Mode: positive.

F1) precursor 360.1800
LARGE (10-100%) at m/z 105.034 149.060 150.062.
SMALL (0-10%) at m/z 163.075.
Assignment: Best ion formula, uncertain: C20H26NO5+. (p = 0.53). It comes off at 6.1 min.
Fragment ions: 105.034 C7H5O+ | 149.060 C9H9O2+ | 163.075 C10H11O2+

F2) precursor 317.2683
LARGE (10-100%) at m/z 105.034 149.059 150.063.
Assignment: Likely formula C18H36O4 ([M+H]+, ion C18H37O4+). It comes off at 6.2 min.

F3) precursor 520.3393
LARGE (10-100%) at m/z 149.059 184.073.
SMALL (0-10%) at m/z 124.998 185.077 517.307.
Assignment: Likely formula C26H50NO7P ([M+H]+, ion C26H51NO7P+). (p = 0.86). It comes off at 6.2 min.
Fragment ions: 124.998 C2H6O4P+ | 149.059 C9H9O2+

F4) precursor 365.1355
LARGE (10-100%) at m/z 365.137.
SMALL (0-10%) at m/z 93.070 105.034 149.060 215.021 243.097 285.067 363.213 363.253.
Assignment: Likely formula C20H22O5 ([M+Na]+, ion C20H22NaO5+). A better scan would help confirm this. (p = 0.79). It comes off at 6.3 min.
Structure candidates for C20H22O5 [M+Na]+, most likely first: 20% Di(propylene glycol) dibenzoate, CC(COCC(C)OC(=O)c1ccccc1)OC(=O)c1ccccc1 | 11% 2-(2-benzoyloxypropoxy)propyl benzoate, CC(COC(=O)c1ccccc1)OCC(C)OC(=O)c1ccccc1 | 8% 3-(3-benzoyloxypropoxy)propyl benzoate, O=C(OCCCOCCCOC(=O)c1ccccc1)c1ccccc1 | 61% something else
Fragment ions: 93.070 C7H9+ | 105.034 C7H5O+ | 149.060 C9H9O2+ | 243.097 C13H16NaO3+ | 365.137 precursor

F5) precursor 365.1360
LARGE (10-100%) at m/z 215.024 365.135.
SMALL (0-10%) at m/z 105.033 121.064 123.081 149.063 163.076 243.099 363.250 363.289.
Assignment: Best ion formula, uncertain: C20H22NaO5+. A better scan would help confirm this. It comes off at 6.3 min.

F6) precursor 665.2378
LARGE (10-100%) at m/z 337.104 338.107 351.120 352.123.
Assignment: Formula candidates: C39H37O10+ (91% of fragment height). It comes off at 6.3 min.

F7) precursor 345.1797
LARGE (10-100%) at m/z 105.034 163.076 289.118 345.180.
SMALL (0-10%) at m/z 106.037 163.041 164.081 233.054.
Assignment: Likely formula C15H31O5P ([M+Na]+, ion C15H31NaO5P+). Likely class: Organic phosphonic acids and derivatives. A better scan would help confirm this. (p = 0.72). It comes off at 6.4 min.
Structure candidates for C15H31O5P [M+Na]+, most likely first: 33% butyl 3-dibutoxyphosphorylpropanoate, CCCCOC(=O)CCP(=O)(OCCCC)OCCCC | 5% butyl 2-dibutoxyphosphorylpropanoate, CCCCOC(=O)C(C)P(=O)(OCCCC)OCCCC | 62% something else
Fragment ions: 105.034 C7H5O+ | 163.076 C10H11O2+ | 233.054 C7H15NaO5P+ | 289.118 C11H23NaO5P+ (loss of C4H8) | 345.180 precursor

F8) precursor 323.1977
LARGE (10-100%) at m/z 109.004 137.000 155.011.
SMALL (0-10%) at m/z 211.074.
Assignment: [M+H]+ of C15H31O5P, probably butyl 3-dibutoxyphosphorylpropanoate, CCCCOC(=O)CCP(=O)(OCCCC)OCCCC. Likely class: Organic phosphonic acids and derivatives. (p = 0.72). It comes off at 6.5 min.
Structure candidates for C15H31O5P [M+H]+, most likely first: 72% butyl 3-dibutoxyphosphorylpropanoate, CCCCOC(=O)CCP(=O)(OCCCC)OCCCC | 28% something else
Fragment ions: 109.004 C2H6O3P+ | 137.000 C3H6O4P+ | 211.074 C7H16O5P+

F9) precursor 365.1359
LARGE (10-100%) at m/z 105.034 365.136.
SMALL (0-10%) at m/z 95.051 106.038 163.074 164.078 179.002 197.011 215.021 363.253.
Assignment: Tentatively Di(propylene glycol) dibenzoate, CC(COCC(C)OC(=O)c1ccccc1)OC(=O)c1ccccc1 (C20H22O5, [M+Na]+). (p = 0.55). It comes off at 6.6 min.
Structure candidates for C20H22O5 [M+Na]+, most likely first: 55% Di(propylene glycol) dibenzoate, CC(COCC(C)OC(=O)c1ccccc1)OC(=O)c1ccccc1 | 16% 2-(2-benzoyloxypropoxy)propyl benzoate, CC(COC(=O)c1ccccc1)OCC(C)OC(=O)c1ccccc1 | 7% 2-(1-benzoyloxypropan-2-yloxy)propyl benzoate, CC(COC(=O)c1ccccc1)OC(C)COC(=O)c1ccccc1 | 22% something else
Fragment ions: 105.034 C7H5O+ | 365.136 precursor

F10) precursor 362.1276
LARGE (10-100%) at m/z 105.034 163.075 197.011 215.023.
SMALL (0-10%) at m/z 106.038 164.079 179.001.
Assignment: Formula candidates: C17H21N3O4P+ (97% of fragment height). It comes off at 6.6 min.

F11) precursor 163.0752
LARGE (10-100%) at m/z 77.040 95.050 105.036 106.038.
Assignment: Best ion formula, uncertain: C10H11O2+. A better scan would help confirm this. Much of the strong signal is not assigned to this ion. It comes off at 6.6 min.

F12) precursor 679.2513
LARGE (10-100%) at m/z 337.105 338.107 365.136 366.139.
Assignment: Formula candidates: C40H39O10+ (97% of fragment height). It comes off at 6.6 min.

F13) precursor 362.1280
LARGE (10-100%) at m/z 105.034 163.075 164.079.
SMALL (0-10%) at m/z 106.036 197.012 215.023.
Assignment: No annotation. It comes off at 6.6 min.

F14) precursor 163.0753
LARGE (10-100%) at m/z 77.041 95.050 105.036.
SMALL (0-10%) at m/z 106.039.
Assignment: Ion formula C10H11O2+; adduct and structure open. A better scan would help confirm this. Much of the strong signal is not assigned to this ion. It comes off at 6.7 min.

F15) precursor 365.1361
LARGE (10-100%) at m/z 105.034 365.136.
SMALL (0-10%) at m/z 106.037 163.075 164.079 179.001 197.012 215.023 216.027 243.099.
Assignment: Tentatively Di(propylene glycol) dibenzoate, CC(COCC(C)OC(=O)c1ccccc1)OC(=O)c1ccccc1 (C20H22O5, [M+Na]+). (p = 0.55). It comes off at 6.7 min.
Structure candidates for C20H22O5 [M+Na]+, most likely first: 55% Di(propylene glycol) dibenzoate, CC(COCC(C)OC(=O)c1ccccc1)OC(=O)c1ccccc1 | 16% 2-(2-benzoyloxypropoxy)propyl benzoate, CC(COC(=O)c1ccccc1)OCC(C)OC(=O)c1ccccc1 | 7% 2-(1-benzoyloxypropan-2-yloxy)propyl benzoate, CC(COC(=O)c1ccccc1)OC(C)COC(=O)c1ccccc1 | 22% something else
Fragment ions: 105.034 C7H5O+ | 163.075 C10H11O2+ | 365.136 precursor

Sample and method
Source: Homo sapiens
Acquired on: maXis
Preparation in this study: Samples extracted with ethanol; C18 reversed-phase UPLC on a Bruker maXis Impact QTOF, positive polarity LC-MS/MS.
Method: C18 RP-UPLC maXis Impact positive mode
Material: oral cavity swab
Clinical group: healthy late preterm infant
Accession: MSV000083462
